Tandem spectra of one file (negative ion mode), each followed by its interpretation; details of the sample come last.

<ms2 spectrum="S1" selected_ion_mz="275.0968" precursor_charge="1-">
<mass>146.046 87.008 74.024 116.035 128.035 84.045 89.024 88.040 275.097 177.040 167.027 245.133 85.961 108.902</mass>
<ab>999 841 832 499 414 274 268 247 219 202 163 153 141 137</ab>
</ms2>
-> Best ion formula, uncertain: C11H16NO7-. The selected precursor is its M+1 isotope peak. Elutes at 169 s. CE 35.

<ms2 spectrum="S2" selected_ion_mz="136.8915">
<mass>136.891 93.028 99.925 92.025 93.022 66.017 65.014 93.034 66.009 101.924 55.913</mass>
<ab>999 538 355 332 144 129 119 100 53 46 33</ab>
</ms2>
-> No formula scored well. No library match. Elutes at 159 s. CE 35.

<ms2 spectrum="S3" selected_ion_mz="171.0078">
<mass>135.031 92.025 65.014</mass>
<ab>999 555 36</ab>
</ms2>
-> Ion formula C5H4ClN4O-; adduct and structure open. Elutes at 162 s. CE 35.
Ranked candidates for C5H4N4O [M+Cl]-: Hypoxanthine, Oc1ncnc2nc[nH]c12 (0.30); other (0.70)
Peak assignments: 92.025 C4H2N3-; 135.031 C5H3N4O-

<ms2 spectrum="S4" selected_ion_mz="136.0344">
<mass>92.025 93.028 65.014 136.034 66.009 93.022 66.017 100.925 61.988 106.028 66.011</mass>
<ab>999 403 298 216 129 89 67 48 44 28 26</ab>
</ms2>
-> Ion C5H3N4O-, likely [M-H]- of C5H4N4O; structure open. Likely class: Imidazopyrimidines. The selected precursor is its M+1 isotope peak. Elutes at 161 s. CE 35.

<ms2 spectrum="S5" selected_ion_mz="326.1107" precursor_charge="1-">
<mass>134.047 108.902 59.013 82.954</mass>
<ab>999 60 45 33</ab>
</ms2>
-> [M+CH3COO]- of C10H13N5O4, probably Adenosine, Nc1ncnc2c1ncn2C1OC(CO)C(O)C1O. Likely class: Purine nucleosides. Elutes at 159 s. CE 35.
Ranked candidates for C10H13N5O4 [M+CH3COO]-: Adenosine, Nc1ncnc2c1ncn2C1OC(CO)C(O)C1O (0.71); other (0.29)
Peak assignments: 59.013 C2H3O2-; 134.047 C5H4N5- deprotonated adenine

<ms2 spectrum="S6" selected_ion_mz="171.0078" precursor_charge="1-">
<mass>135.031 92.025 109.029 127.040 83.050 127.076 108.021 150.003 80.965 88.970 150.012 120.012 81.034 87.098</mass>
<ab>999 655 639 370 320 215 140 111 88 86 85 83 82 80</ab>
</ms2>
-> Best ion formula, uncertain: C5H4ClN4O-. Elutes at 168 s. CE 35.

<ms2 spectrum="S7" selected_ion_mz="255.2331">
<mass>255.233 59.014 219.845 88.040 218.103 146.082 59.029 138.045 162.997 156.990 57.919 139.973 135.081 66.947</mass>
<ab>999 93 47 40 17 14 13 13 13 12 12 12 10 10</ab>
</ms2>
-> Ion C16H31O2-, likely [M-H]- of C16H32O2; structure open. Elutes at 163 s. CE 35.

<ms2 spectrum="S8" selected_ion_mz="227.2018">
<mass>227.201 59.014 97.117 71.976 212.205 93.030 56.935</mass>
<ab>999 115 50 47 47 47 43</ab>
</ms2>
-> Ion formula C14H27O2-; adduct and structure open. Elutes at 157 s. CE 35.

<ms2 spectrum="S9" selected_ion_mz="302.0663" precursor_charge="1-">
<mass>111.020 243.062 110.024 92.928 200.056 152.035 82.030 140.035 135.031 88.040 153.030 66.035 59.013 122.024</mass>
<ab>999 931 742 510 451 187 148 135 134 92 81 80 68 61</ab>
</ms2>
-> Tentatively Adenosine, Nc1ncnc2c1ncn2C1OC(CO)C(O)C1O (C10H13N5O4, [M+Cl]-). A better scan would help confirm this. Elutes at 162 s. CE 35.
Ranked candidates for C10H13N5O4 [M+Cl]-: Adenosine, Nc1ncnc2c1ncn2C1OC(CO)C(O)C1O (0.51); Nc1nncc2c1ncn2C1OC(CO)C(O)C1O (0.03); other (0.46)
Peak assignments: 59.013 C2H3O2-; 66.035 C4H4N-; 82.030 C4H4NO-; 88.040 C3H6NO2-; 110.024 C5H4NO2-; 111.020 C4H3N2O2-; 135.031 C5H3N4O-; 153.030 C6H5N2O3-

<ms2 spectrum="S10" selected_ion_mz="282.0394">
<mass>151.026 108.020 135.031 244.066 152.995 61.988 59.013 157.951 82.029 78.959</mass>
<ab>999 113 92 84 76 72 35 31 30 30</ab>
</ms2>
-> No formula scored well. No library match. Elutes at 167 s. CE 35.

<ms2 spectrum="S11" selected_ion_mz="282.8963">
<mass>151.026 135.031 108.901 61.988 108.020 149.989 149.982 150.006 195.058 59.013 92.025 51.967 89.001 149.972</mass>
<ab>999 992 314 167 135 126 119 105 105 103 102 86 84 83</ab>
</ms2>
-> No formula scored well. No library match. The spectrum may be mixed. Elutes at 166 s. CE 35.

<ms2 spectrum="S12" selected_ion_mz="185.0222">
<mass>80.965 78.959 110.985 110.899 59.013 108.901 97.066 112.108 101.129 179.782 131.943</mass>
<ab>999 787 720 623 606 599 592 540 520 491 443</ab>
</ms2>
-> Reads as inorganic or metal-containing ion. Elutes at 166 s. CE 35.

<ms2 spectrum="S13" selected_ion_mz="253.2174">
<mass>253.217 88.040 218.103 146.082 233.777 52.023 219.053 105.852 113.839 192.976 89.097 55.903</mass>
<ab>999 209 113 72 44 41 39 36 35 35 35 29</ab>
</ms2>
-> Best ion formula, uncertain: C16H29O2-. Elutes at 158 s. CE 35.

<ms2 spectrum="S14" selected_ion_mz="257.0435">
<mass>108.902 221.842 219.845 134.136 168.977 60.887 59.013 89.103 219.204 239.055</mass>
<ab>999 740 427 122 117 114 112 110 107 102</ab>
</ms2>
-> Reads as inorganic or metal-containing ion. Elutes at 157 s. CE 35.

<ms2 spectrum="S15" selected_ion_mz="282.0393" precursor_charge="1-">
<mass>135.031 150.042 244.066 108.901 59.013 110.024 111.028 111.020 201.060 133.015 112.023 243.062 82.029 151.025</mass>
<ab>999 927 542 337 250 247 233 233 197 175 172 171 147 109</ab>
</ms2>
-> No formula scored well. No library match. Elutes at 162 s. CE 35.

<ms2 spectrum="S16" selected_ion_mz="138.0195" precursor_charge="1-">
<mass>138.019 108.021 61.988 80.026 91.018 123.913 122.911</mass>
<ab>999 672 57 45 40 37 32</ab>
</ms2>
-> Ion C6H4NO3-, likely [M-H]- of C6H5NO3; structure open. Elutes at 160 s. CE 35.

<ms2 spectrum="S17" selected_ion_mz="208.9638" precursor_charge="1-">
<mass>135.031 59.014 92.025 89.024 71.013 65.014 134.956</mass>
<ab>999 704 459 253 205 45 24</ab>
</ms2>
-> No formula scored well. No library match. Elutes at 160 s. CE 35.

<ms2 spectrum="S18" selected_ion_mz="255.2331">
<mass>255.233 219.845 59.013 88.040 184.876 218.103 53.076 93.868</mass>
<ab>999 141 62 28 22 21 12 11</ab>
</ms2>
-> Ion C16H31O2-, likely [M-H]- of C16H32O2; structure open. Elutes at 158 s. CE 35.

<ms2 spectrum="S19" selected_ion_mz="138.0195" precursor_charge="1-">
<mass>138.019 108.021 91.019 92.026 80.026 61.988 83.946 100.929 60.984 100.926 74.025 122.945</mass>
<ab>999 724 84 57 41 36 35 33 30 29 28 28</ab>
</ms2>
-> Ion C6H4NO3-, likely [M-H]- of C6H5NO3; structure open. Elutes at 165 s. CE 35.

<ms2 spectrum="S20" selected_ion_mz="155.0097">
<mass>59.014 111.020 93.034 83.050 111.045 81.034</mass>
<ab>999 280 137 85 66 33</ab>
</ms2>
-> Best ion formula, uncertain: C5H3N2O4-. Elutes at 159 s. CE 35.
Ranked candidates for C5H4N2O4 [M-H]-: Orotic acid, O=C(O)c1cc(O)nc(O)n1 (0.15); other (0.85)
Peak assignments: 59.014 C2H3O2-; 111.020 C4H3N2O2-

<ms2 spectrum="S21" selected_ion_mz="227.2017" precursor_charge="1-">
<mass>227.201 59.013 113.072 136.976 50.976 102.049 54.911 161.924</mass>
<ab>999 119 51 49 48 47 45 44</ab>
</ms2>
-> Ion formula C14H27O2-; adduct and structure open. Elutes at 162 s. CE 35.

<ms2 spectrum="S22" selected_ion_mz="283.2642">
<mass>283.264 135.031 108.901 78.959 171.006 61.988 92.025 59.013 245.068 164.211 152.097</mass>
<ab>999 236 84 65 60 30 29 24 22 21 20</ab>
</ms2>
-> Ion formula C18H35O2-; adduct and structure open. Elutes at 162 s. CE 35.

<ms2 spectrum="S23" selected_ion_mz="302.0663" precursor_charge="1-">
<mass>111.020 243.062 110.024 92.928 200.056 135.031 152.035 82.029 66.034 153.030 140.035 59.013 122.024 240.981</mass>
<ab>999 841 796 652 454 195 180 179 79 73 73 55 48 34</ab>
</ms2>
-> Tentatively Adenosine, Nc1ncnc2c1ncn2C1OC(CO)C(O)C1O or a related isomer (C10H13N5O4, [M+Cl]-). This ion alone may not settle the call. Elutes at 157 s. CE 35.
Peak assignments: 59.013 C2H3O2-; 66.034 C4H4N-; 82.029 C4H4NO-; 110.024 C5H4NO2-; 111.020 C4H3N2O2-; 135.031 C5H3N4O-; 152.035 C7H6NO3-; 153.030 C6H5N2O3-

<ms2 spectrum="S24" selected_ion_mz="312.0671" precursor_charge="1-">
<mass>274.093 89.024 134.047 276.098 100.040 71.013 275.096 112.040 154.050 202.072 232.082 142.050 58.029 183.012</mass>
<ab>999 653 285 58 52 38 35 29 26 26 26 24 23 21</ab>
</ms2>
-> Ion C11H17ClNO7-, likely [M+Cl]- of C11H17NO7; structure open. The selected precursor is its M+2 isotope peak. Elutes at 165 s. CE 35.

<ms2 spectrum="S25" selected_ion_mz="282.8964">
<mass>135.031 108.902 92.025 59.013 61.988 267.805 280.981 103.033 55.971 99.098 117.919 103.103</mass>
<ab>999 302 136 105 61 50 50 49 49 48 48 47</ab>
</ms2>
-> No formula scored well. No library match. The spectrum may be mixed. Elutes at 160 s. CE 35.

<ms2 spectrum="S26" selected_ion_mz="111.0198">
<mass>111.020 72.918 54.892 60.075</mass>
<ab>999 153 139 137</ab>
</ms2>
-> Ion formula C4H3N2O2-; adduct and structure open. A better scan would help confirm this. Elutes at 163 s. CE 35.

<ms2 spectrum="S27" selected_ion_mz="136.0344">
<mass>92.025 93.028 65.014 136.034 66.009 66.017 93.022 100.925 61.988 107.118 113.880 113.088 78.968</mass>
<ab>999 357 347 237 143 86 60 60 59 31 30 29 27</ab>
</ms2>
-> Ion C5H3N4O-, likely [M-H]- of C5H4N4O; structure open. Likely class: Imidazopyrimidines. The selected precursor is its M+1 isotope peak. Elutes at 167 s. CE 35.

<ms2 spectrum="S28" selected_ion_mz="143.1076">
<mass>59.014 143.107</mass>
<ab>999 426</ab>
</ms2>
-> Ion C8H15O2-, likely [M-H]- of C8H16O2; structure open. Elutes at 165 s. CE 35.
Ranked candidates for C8H16O2 [M-H]-: Hexyl acetate, CCCCCCOC(C)=O (0.13); other (0.87)
Peak assignments: 59.014 C2H3O2-; 143.107 precursor

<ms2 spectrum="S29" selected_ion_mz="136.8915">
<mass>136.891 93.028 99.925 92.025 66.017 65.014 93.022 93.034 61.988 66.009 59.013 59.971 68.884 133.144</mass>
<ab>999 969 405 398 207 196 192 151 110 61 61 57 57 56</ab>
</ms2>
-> No formula scored well. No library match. Elutes at 164 s. CE 35.

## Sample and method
Source: Vibrio cholerae
MS platform: Thermo Fusion Orbitrap
Study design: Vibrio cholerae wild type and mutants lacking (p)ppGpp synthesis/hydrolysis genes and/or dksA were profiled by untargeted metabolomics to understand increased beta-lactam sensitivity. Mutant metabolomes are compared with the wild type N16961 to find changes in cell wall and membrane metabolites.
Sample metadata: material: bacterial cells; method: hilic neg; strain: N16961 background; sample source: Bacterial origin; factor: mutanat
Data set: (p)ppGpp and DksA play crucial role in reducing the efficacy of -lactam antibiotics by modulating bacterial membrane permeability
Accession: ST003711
